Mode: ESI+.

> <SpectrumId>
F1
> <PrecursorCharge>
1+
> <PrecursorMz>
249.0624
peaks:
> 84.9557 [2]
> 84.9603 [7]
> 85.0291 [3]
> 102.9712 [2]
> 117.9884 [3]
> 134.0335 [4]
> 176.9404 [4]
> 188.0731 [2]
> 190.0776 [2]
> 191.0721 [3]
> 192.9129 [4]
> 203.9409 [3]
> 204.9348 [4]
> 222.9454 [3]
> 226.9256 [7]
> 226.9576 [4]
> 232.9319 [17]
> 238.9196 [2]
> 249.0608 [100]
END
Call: Probably not a sample metabolite as such: iron adduct ion, FeC9H21O2S+. (p = 0.66). It comes off at 1.1 min.

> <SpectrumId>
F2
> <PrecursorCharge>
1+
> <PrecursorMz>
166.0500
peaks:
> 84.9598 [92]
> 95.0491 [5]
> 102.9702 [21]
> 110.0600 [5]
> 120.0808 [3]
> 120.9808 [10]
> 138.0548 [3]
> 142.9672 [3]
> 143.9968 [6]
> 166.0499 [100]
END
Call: Probably not a sample metabolite as such: calcium adduct ion, CaC2H12N3O3+. (p = 0.59). It comes off at 1.1 min.

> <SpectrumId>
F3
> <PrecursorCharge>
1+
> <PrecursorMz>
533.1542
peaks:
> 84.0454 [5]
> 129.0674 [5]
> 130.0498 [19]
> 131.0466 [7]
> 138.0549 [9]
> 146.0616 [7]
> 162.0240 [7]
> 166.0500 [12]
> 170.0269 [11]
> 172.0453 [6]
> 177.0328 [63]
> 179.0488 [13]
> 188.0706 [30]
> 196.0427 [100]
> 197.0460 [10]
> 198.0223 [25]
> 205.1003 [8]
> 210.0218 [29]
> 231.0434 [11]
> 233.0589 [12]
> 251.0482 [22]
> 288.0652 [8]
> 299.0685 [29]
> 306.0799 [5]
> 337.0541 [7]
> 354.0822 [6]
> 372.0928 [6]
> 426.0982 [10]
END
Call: C20H29N4O11S+; most likely C20H28N4O11S as [M+H]+. No structure assigned. (p = 0.80). It comes off at 1.1 min.
Annotated peaks: 84.0454: C4H6NO+; 130.0498: C5H8NO3+; 138.0549: C7H8NO2+; 166.0500: C8H8NO3+; 170.0269: C7H8NO2S+; 172.0453: C3H10NO7+; 188.0706: C11H10NO2+; 196.0427: C9H10NO2S+; 198.0223: C8H8NO3S+; 210.0218: C9H8NO3S+; 299.0685: C12H15N2O5S+; 306.0799: C15H16NO4S+; 372.0928: C15H18NO10+

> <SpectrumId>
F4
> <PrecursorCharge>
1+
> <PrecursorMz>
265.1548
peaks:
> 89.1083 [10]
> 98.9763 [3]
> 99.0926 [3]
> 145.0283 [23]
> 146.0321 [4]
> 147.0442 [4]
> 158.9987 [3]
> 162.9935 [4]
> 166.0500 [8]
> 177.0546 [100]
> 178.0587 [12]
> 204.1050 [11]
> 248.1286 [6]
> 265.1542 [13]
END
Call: Likely Feruloylputrescine, COc1cc(C=CC(=O)NCCCCN)ccc1O (C14H20N2O3, [M+H]+). This scan alone may not settle the call. (p = 0.77). It comes off at 1.1 min.
Possible structures for C14H20N2O3 [M+H]+ (probability): Feruloylputrescine, COc1cc(C=CC(=O)NCCCCN)ccc1O: 77%; COc1ccc(C=CC(=O)NCCCCN)cc1O: 3%; none of these: 20%
Annotated peaks: 89.1083: C4H13N2+ (piece *NCCCCN); 145.0283: C9H5O2+; 147.0442: C9H7O2+ coumaroyl acylium; 166.0500: C8H8NO3+ (C6H13N lost); 177.0546: C10H9O3+ feruloyl acylium; 248.1286: C14H18NO3+ (NH3 lost); 265.1542: precursor

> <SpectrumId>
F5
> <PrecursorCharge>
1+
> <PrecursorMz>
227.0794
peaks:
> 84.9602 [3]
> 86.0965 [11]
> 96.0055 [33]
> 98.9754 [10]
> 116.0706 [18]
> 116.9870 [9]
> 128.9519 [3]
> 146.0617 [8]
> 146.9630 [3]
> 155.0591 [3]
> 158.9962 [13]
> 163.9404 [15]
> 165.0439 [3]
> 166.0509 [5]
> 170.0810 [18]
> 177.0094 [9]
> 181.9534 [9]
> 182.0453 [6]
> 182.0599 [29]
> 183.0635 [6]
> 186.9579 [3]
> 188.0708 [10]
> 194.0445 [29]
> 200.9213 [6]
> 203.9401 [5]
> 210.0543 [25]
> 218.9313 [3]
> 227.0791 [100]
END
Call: The ion is C11H12N2NaO2+. Another ion of the same compound would help confirm this. It comes off at 1.1 min.

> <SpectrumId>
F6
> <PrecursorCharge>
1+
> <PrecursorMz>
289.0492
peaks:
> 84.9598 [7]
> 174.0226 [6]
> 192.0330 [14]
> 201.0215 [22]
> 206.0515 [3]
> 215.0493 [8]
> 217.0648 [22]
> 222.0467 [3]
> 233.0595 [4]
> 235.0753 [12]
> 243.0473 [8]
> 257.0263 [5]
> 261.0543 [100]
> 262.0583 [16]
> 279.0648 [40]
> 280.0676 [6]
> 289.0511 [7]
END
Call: Probably not a sample metabolite as such: iron adduct ion, FeC12H18O3Na+. This scan alone may not settle the call. (p = 0.77). It comes off at 1.1 min.

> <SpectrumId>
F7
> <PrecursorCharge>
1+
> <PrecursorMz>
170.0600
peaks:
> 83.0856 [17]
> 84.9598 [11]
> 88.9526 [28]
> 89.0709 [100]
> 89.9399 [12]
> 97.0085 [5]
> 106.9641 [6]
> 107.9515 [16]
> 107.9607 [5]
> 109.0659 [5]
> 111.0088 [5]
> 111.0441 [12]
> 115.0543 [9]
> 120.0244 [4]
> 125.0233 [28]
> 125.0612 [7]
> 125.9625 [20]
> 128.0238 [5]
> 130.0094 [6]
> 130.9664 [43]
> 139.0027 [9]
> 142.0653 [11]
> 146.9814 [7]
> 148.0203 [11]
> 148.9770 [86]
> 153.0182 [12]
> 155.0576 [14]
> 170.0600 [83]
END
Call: The ion is C11H8NO+. Another ion of the same compound would help confirm this. Much of the strong signal is not assigned to this ion. It comes off at 1.1 min.

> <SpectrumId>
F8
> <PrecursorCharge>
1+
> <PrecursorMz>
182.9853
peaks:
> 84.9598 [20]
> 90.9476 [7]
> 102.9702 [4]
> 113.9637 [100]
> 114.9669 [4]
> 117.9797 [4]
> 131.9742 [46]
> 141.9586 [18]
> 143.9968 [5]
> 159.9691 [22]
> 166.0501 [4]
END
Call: Likely inorganic or metal-containing ion. (p = 0.80). It comes off at 1.1 min.

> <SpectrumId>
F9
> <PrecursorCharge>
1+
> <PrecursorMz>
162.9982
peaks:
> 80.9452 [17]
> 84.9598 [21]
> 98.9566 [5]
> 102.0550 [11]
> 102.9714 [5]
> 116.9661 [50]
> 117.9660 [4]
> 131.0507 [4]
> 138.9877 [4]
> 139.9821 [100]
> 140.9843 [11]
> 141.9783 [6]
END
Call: Likely inorganic or metal-containing ion. (p = 0.80). It comes off at 1.1 min.

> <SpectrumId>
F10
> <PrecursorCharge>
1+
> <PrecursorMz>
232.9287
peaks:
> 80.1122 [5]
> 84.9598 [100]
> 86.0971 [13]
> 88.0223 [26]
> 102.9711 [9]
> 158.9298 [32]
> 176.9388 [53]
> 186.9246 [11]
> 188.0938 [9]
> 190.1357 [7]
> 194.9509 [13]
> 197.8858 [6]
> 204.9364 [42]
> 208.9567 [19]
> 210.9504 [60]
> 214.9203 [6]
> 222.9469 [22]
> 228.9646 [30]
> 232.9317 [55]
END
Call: Likely inorganic or metal-containing ion. (p = 0.80). It comes off at 1.1 min.

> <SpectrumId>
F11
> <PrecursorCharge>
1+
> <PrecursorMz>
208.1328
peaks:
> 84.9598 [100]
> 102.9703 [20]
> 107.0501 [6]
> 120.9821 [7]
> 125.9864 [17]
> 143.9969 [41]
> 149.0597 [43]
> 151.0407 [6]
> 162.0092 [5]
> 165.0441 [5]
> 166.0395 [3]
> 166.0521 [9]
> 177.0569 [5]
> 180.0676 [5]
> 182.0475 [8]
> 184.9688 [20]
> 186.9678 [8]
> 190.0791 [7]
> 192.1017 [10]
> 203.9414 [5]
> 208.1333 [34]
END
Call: Best ion formula, uncertain: C12H18NO2+. Much of the strong signal is not assigned to this ion. It comes off at 1.1 min.

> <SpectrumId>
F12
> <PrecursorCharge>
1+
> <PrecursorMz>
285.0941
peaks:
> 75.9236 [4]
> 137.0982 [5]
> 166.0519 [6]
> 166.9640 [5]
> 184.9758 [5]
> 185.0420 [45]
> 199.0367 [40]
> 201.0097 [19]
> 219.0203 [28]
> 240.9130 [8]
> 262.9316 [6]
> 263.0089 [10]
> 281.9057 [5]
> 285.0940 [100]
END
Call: C11H18NaO7+; most likely C11H18O7 as [M+Na]+. No structure assigned. It comes off at 1.1 min.

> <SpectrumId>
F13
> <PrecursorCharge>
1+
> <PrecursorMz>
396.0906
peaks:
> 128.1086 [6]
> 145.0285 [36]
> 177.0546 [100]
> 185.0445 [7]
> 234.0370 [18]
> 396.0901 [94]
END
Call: C15H19NNaO10+; most likely C15H19NO10 as [M+Na]+. No structure assigned. (p = 0.83). It comes off at 1.2 min.
Possible structures for C15H19NO10 [M+Na]+ (probability): DIMBOA + O-Hex, COc1ccc2c(c1)OC(OC1OC(CO)C(O)C(O)C1O)C(=O)N2O: 28%; none of these: 72%
Annotated peaks: 145.0285: C9H5O2+; 177.0546: C10H9O3+; 185.0445: C8H9O5+; 234.0370: C9H9NNaO5+; 396.0901: precursor

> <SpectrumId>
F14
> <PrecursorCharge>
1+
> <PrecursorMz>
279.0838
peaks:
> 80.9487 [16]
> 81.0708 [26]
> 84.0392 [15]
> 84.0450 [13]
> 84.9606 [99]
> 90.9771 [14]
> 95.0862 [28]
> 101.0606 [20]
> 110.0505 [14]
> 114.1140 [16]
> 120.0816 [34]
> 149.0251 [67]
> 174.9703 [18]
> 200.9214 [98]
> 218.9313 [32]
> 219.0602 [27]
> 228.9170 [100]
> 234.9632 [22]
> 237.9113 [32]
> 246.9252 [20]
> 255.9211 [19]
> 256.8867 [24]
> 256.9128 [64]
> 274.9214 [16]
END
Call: By mass alone: 101.0606 C5H9O2+, 95.0862 C7H11+, 84.0450 C4H6NO+. Formula: undetermined. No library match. It comes off at 1.2 min.

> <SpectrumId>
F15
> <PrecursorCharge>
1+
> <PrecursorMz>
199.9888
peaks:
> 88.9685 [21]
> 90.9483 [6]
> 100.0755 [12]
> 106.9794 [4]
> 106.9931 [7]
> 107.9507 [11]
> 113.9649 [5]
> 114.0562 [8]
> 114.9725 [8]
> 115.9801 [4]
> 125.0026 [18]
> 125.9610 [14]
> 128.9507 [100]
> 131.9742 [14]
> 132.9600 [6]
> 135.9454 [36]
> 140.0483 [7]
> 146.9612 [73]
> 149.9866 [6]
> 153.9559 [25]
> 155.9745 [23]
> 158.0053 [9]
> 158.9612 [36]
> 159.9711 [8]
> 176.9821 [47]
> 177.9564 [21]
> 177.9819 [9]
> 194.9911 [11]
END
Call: Likely inorganic or metal-containing ion. (p = 0.80). It comes off at 1.2 min.

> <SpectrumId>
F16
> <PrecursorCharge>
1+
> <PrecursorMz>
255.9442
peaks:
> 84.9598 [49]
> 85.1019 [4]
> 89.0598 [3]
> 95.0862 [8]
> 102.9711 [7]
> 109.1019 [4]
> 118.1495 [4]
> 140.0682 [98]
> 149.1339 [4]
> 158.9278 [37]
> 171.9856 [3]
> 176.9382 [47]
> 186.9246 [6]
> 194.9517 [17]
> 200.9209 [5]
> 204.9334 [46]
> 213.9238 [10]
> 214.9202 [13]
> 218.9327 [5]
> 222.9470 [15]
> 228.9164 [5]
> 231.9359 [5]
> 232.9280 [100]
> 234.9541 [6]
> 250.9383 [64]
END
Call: Likely inorganic or metal-containing ion. (p = 0.80). It comes off at 1.2 min.

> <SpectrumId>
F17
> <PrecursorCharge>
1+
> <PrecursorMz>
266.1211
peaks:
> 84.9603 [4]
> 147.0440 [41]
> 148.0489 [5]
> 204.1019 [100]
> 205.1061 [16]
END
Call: Tentative formulas, best first: C14H20NO2S+ (49% of fragment height). The first would be C14H19NO2S as [M+H]+. Assuming C14H20NO2S+: fragment formulas: 204.1019 C12H14NO2+, 147.0440 C9H7O2+. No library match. It comes off at 1.3 min.

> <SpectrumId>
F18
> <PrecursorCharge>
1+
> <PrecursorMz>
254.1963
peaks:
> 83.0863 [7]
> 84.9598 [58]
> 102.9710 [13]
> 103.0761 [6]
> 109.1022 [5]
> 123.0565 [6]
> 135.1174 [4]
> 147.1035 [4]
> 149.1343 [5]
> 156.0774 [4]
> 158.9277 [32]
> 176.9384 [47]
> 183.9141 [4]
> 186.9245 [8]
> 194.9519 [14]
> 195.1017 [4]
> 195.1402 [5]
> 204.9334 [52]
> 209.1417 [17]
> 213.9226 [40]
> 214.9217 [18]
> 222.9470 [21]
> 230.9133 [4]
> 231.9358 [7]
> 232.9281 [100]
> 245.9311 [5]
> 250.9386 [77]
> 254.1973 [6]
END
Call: Best ion formula, uncertain: C11H28NO5+. This scan alone may not settle the call. Much of the strong signal is not assigned to this ion. It comes off at 1.3 min.

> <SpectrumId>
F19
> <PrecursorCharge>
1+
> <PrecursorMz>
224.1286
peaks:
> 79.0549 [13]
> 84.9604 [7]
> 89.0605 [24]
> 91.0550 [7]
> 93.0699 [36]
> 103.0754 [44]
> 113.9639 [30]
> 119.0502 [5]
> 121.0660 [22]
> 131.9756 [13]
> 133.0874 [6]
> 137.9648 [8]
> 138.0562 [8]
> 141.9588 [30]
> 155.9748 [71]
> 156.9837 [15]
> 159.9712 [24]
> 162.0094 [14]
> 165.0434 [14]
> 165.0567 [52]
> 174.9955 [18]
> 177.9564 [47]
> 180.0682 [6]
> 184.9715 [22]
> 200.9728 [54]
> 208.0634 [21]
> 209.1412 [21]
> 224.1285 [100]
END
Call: Best ion formula, uncertain: C12H18NO3+. The call may need more than this one scan. Much of the strong signal is not assigned to this ion. It comes off at 1.3 min.

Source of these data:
Organism or sample type: Zea mays with Bacillus subtilis
Acquired on: Q-Exactive
Preparation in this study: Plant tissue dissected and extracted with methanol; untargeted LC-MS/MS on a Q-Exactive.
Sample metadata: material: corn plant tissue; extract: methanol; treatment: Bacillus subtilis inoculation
Dataset: Corn-Bacillus Interaction V
